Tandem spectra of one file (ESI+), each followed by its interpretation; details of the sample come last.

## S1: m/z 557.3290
**above 30% of base peak** 557.3298 [C25H45N6O8+ precursor],86.0965 [C5H12N+],181.0971 [C9H13N2O2+],312.1910 [C15H26N3O4+],187.1441 [C9H19N2O2+],444.2451 [C19H34N5O7+],199.1076 [C9H15N2O3+],294.1808 [C15H24N3O3+],245.1132 [C10H17N2O5+],211.1441 [C11H19N2O2+],246.1166
**5-30%** 183.1492 [C10H19N2O+],133.0607 [C4H9N2O3+],171.1131 [C8H15N2O2+],246.1448 [C10H20N3O4+],215.1393 [C10H19N2O3+],247.1178 [C11H19O6+],425.2776,427.2179 [C19H31N4O7+],540.3043 [C25H42N5O8+],397.2844 [C23H35N5O+•],136.0759 [C8H10NO+],197.1283 [C10H17N2O2+],268.1657 [C13H22N3O3+],155.0813 [C7H11N2O2+],229.1183 [C10H17N2O4+],407.2682,169.1332 [C9H17N2O+]
What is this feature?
Likely formula C25H44N6O8 ([M+H]+, ion C25H45N6O8+). Class: Polypeptides. A better scan would help confirm this. tR 2.1 min.

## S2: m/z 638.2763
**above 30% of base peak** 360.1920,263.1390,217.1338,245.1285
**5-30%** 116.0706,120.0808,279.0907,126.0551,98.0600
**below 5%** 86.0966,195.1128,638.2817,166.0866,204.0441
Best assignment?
Formula candidates: C26H44N3O15+, score 0.19. Fragments with one fitting formula: 126.0551 C6H8NO2+, 120.0808 C8H10N+, 116.0706 C5H10NO2+, 98.0600 C5H8NO+. tR 2.1 min.

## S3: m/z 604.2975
**above 30% of base peak** 169.1336 [C9H17N2O+],489.2344 [C24H33N4O7+],136.0757 [C8H10NO+],227.1027 [C10H15N2O4+],261.1232 [C14H17N2O3+],233.1284 [C13H17N2O2+],604.2974 [C29H42N5O9+ precursor],197.1284 [C10H17N2O2+],326.1709 [C15H24N3O5+],116.0706 [C5H10NO2+],360.1919 [C19H26N3O4+]
**5-30%** 342.1811 [C19H24N3O3+],461.2396 [C23H33N4O6+],229.1182 [C10H17N2O4+],441.2345 [C20H33N4O7+],201.1234 [C9H17N2O3+],209.0921 [C10H13N2O3+],314.1853 [C18H24N3O2+],293.1124 [C14H17N2O5+],245.1121,98.0601 [C5H8NO+],181.0970 [C9H13N2O2+]
**below 5%** 84.0443 [C4H6NO+],507.2453 [C24H35N4O8+],126.0549 [C6H8NO2+],265.1189,298.1763,344.1814
Annotation?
Likely beta-casochemotide-1, CC(C)C(NC(=O)C1CCCN1C(=O)C(N)Cc1ccc(O)cc1)C(=O)NC(CCC(=O)O)C(=O)N1CCCC1C(=O)O or a close isomer (C29H41N5O9, [M+H]+). Class: Polypeptides. tR 2.1 min.
Chance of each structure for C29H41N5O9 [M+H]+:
- beta-casochemotide-1, CC(C)C(NC(=O)C1CCCN1C(=O)C(N)Cc1ccc(O)cc1)C(=O)NC(CCC(=O)O)C(=O)N1CCCC1C(=O)O: 0.79
- not listed: 0.21

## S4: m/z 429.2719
**above 30% of base peak** 173.1285 [C8H17N2O2+],201.1233 [C9H17N2O3+],116.0706 [C5H10NO2+],86.0965 [C5H12N+],229.1546 [C11H21N2O3+]
**5-30%** 171.1129 [C8H15N2O2+],169.1335 [C9H17N2O+],429.2708 [C20H37N4O6+ precursor],199.1076 [C9H15N2O3+],314.2072 [C15H28N3O4+],298.1756 [C14H24N3O4+],197.1284 [C10H17N2O2+],231.1705 [C11H23N2O3+],101.0710 [C4H9N2O+],328.2222 [C16H30N3O4+]
**below 5%** 215.1392 [C10H19N2O3+],155.0814 [C7H11N2O2+],128.1069,219.1339,269.1851,129.1021,280.1655,84.0446,183.1131
Which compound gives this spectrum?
Likely formula C20H36N4O6 ([M+H]+, ion C20H37N4O6+). tR 2.2 min.

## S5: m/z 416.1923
**above 30% of base peak** 382.1400,302.1497 [C16H20N3O3+],340.1295 [C18H18N3O4+],188.0705 [C11H10NO2+],294.1236 [C17H16N3O2+],398.1824 [C20H24N5O4+],184.1081 [C8H14N3O2+],205.0970 [C11H13N2O2+],195.0762 [C9H11N2O3+]
**5-30%** 159.0917 [C10H11N2+],399.1661 [C20H23N4O5+],212.1030 [C9H14N3O3+],416.1909 [C20H26N5O5+ precursor],381.1559 [C20H21N4O4+],339.1461 [C18H19N4O3+],86.0965 [C5H12N+],266.1280 [C16H16N3O+],130.0652 [C9H8N+],215.0812 [C12H11N2O2+],167.0816 [C8H11N2O2+],110.0715 [C5H8N3+],125.0710 [C6H9N2O+],146.0602 [C9H8NO+],132.0807 [C9H10N+],169.0764 [C11H9N2+],87.0555 [C3H7N2O+],281.1295 [C17H17N2O2+],251.1505 [C12H19N4O2+]
Annotation?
The ion is C20H26N5O5+. Class: Carboxylic acids and derivatives. tR 2.1 min.

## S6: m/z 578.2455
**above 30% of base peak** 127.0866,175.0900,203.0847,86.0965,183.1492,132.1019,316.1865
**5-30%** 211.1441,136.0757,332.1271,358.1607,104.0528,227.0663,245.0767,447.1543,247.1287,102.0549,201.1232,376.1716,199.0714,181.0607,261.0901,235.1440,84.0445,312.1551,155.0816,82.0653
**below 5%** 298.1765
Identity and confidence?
Fragments with one fitting formula: 155.0816 C7H11N2O2+, 136.0757 C8H10NO+, 132.1019 C6H14NO2+, 127.0866 C6H11N2O+, 102.0549 C4H8NO2+, 86.0965 C5H12N+, 84.0445 C4H6NO+, 82.0653 C5H8N+. Commonly read as 86.0965 (leucine or isoleucine immonium), though other structures fit. tR 2.1 min.

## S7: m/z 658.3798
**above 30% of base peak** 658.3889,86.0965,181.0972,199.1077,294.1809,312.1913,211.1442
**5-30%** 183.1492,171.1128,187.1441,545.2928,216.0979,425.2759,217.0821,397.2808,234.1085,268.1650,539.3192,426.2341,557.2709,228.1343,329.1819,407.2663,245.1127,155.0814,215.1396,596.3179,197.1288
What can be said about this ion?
Fragments with one fitting formula: 171.1128 C8H15N2O2+, 155.0814 C7H11N2O2+, 86.0965 C5H12N+. Commonly read as 86.0965 (leucine or isoleucine immonium), though other structures fit. tR 2.2 min.

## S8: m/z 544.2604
**above 30% of base peak** 233.1286 [C13H17N2O2+],261.1233 [C14H17N2O3+],376.1868 [C19H26N3O5+]
**5-30%** 183.1492 [C10H19N2O+],116.0707 [C5H10NO2+],136.0758 [C8H10NO+],300.1917 [C14H26N3O4+],143.1180 [C7H15N2O+],211.1443 [C11H19N2O2+],279.1338 [C14H19N2O4+],86.0965 [C5H12N+],155.0816 [C7H11N2O2+],268.1654 [C13H22N3O3+],171.1126 [C8H15N2O2+]
**below 5%** 219.0798,337.2230,171.0766,127.0864,431.2323,403.2330,247.0739,365.2193
Annotation?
Tentative composition C23H38N5O10+. A better scan would help confirm this. tR 2.2 min.

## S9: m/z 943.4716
**above 30% of base peak** 284.1239 [C12H18N3O5+],155.0815 [C7H11N2O2+],397.2083,730.3626
**5-30%** 369.2132,186.1238 [C8H16N3O2+],256.1291 [C11H18N3O4+],496.2775,86.0965 [C5H12N+],127.0867 [C6H11N2O+],197.1285 [C10H17N2O2+],300.1553 [C13H22N3O5+],187.0716 [C7H11N2O4+],468.2831,243.1336 [C11H19N2O4+],625.3183
**below 5%** 102.0552 [C4H8NO2+],351.2036,709.3871,214.1184 [C9H16N3O3+],185.1652 [C10H21N2O+],610.3166,141.1022,229.1181,217.0818,215.1393,838.4273,254.1501
Identity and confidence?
Tentative composition C40H67N10O16+. A better scan would help confirm this. tR 2.2 min.

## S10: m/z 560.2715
**above 30% of base peak** 245.1128 [C10H17N2O5+],169.0972 [C8H13N2O2+],141.1022 [C7H13N2O+],120.0808 [C8H10N+]
**5-30%** 560.2716 [C27H38N5O8+ precursor],392.1818 [C19H26N3O6+],316.1657 [C17H22N3O3+],217.1338 [C13H17N2O+]
**below 5%** 298.1550,148.0604
What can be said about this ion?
Likely CC(N)C(=O)N1CCCC1C(=O)NC(Cc1ccccc1)C(=O)N1CCCC1C(=O)NC(CCC(=O)O)C(=O)O or a close isomer (C27H37N5O8, [M+H]+). Class: Polypeptides. tR 2.1 min.
Chance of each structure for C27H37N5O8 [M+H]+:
- CC(N)C(=O)N1CCCC1C(=O)NC(Cc1ccccc1)C(=O)N1CCCC1C(=O)NC(CCC(=O)O)C(=O)O: 0.77
- not listed: 0.23

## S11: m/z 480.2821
**above 30% of base peak** 155.0815 [C7H11N2O2+],183.1492 [C10H19N2O+],337.2232 [C17H29N4O3+],365.2185 [C18H29N4O4+],252.1341 [C12H18N3O3+]
**5-30%** 480.2822 [C23H38N5O6+ precursor],127.0866 [C6H11N2O+],211.1441 [C11H19N2O2+],240.1706 [C12H22N3O2+],116.0706 [C5H10NO2+],86.0966 [C5H12N+],268.1654 [C13H22N3O3+]
**below 5%** 326.2073,183.0768,383.2282,224.1403
What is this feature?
[M+H]+ of C23H37N5O6; a weak lead is CCC(C)C(NC(=O)C1CCCN1C(=O)CNC(=O)C1CCCN1)C(=O)N1CCCC1C(=O)O or something close to it. Class: Polypeptides. tR 2.2 min.
Chance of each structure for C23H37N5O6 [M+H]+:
- CCC(C)C(NC(=O)C1CCCN1C(=O)CNC(=O)C1CCCN1)C(=O)N1CCCC1C(=O)O: 0.57
- CC(C)CC(NC(=O)C1CCCN1C(=O)CNC(=O)C1CCCN1)C(=O)N1CCCC1C(=O)O (in silico): 0.03
- not listed: 0.40

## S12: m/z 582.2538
**above 30% of base peak** 582.2531 [C27H37N5NaO8+ precursor],453.2111 [C22H30N4NaO5+]
**5-30%** 356.1583 [C17H23N3NaO4+],310.1523,564.2421 [C27H35N5NaO7+]
**below 5%** 338.1472,188.0681 [C9H11NNaO2+],209.0899 [C8H14N2NaO3+],536.2468 [C26H35N5NaO6+],320.1374 [C17H19N3NaO2+],552.1946,435.1994,267.0933 [C7H15N4O7+],86.0966,138.0527,285.1204,407.2080,191.0792,110.0711
Best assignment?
Likely CC(N)C(=O)N1CCCC1C(=O)NC(Cc1ccccc1)C(=O)N1CCCC1C(=O)NC(CCC(=O)O)C(=O)O or a close isomer (C27H37N5O8, [M+Na]+). tR 2.2 min.
Chance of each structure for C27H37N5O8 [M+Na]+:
- CC(N)C(=O)N1CCCC1C(=O)NC(Cc1ccccc1)C(=O)N1CCCC1C(=O)NC(CCC(=O)O)C(=O)O: 0.74
- not listed: 0.26

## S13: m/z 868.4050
**above 30% of base peak** 324.1554 [C15H22N3O5+],227.1028 [C10H15N2O4+],195.1129 [C10H15N2O2+],522.2198,296.1238 [C13H18N3O5+],296.1602 [C14H22N3O4+],670.3409
**5-30%** 437.2401,278.1136 [C13H16N3O4+],409.2451,199.1076 [C9H15N2O3+],86.0965 [C5H12N+],551.2828,216.0982 [C8H14N3O4+],635.3028,393.1773,102.0549 [C4H8NO2+],217.0824 [C8H13N2O5+],213.0872 [C9H13N2O4+],126.0551 [C6H8NO2+],197.1285 [C10H17N2O2+],340.1887 [C17H22N7O+],250.1188 [C12H16N3O3+],130.0500 [C5H8NO3+],282.1085 [C12H16N3O5+],98.0600 [C5H8NO+],607.3082,228.1340 [C10H18N3O3+]
Which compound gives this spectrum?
Likely formula C37H57N9O15 ([M+H]+, ion C37H58N9O15+). tR 2.1 min.

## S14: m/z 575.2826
**above 30% of base peak** 217.1337 [C13H17N2O+],120.0808 [C8H10N+],428.2140 [C18H30N5O7+],331.1611 [C13H23N4O6+],245.1285 [C14H17N2O2+],575.2822 [C27H39N6O8+ precursor],226.1188 [C10H16N3O3+]
**5-30%** 216.0982 [C8H14N3O4+],115.0866 [C5H11N2O+],126.0549 [C6H8NO2+],217.0828,98.0601 [C5H8NO+],198.1238 [C9H16N3O2+],314.1346 [C13H20N3O6+],470.2392 [C24H32N5O5+],234.1087 [C8H16N3O5+],313.1502 [C13H21N4O5+],101.0710 [C4H9N2O+],195.1131 [C10H15N2O2+],323.1707,84.0445 [C4H6NO+]
**below 5%** 342.1826,244.1294 [C10H18N3O4+],106.0500,199.0710,86.0964,442.2435,341.1832
Best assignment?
Likely NC(=O)CCC(NC(=O)C1CCCN1C(=O)C1CCCN1C(=O)C(N)Cc1ccccc1)C(=O)NC(CO)C(=O)O or a close isomer (C27H38N6O8, [M+H]+). Class: Polypeptides. tR 2.1 min.
Chance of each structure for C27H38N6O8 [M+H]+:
- NC(=O)CCC(NC(=O)C1CCCN1C(=O)C1CCCN1C(=O)C(N)Cc1ccccc1)C(=O)NC(CO)C(=O)O: 0.79
- not listed: 0.21

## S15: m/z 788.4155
**above 30% of base peak** 788.4153 [C33H58N9O13+ precursor],241.1296 [C10H17N4O3+]
**5-30%** 112.0869 [C5H10N3+],269.1242,86.0965 [C5H12N+],675.3300 [C27H47N8O12+],360.1931,140.0819 [C6H10N3O+],199.1076 [C9H15N2O3+],227.1027 [C10H15N2O4+],243.1335,215.1397 [C10H19N2O3+],658.3051 [C27H44N7O12+]
**below 5%** 226.1188 [C10H16N3O3+],157.1088 [C6H13N4O+],771.3885 [C33H55N8O13+],229.1546 [C11H21N2O3+],102.0551 [C4H8NO2+],286.1510,528.2800,483.2587 [C25H39O9+],84.0445 [C4H6NO+],511.2509,115.0865 [C5H11N2O+],263.1393 [C14H19N2O3+],244.1290 [C10H18N3O4+],132.1022 [C6H14NO2+],382.2084
What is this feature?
Likely formula C33H57N9O13 ([M+H]+, ion C33H58N9O13+). tR 2.1 min.
Chance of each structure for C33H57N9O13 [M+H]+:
- CC(C)CC(NC(=O)C(CCC(=O)O)NC(=O)C(CCC(=O)O)NC(=O)C(CC(C)C)NC(=O)C(CCC(=O)O)NC(=O)C(N)CCCN=C(N)N)C(=O)O: 0.19
- not listed: 0.81

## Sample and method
The study covers: Pseudomonas, Bacillus
MS platform: Q Exactive
Study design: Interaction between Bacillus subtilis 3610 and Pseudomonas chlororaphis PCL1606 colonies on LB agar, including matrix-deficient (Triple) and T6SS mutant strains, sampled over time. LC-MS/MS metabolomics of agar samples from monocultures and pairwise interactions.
Preparation in this study: Agar sections from petri dish cultures on LB; UHPLC C18 Kinetex column, water/acetonitrile with 0.1% formic acid gradient; Q Exactive positive mode data-dependent MS/MS.
Sample: time: 96 h; medium: LB agar
Title: Pseud Bac timecourse 2
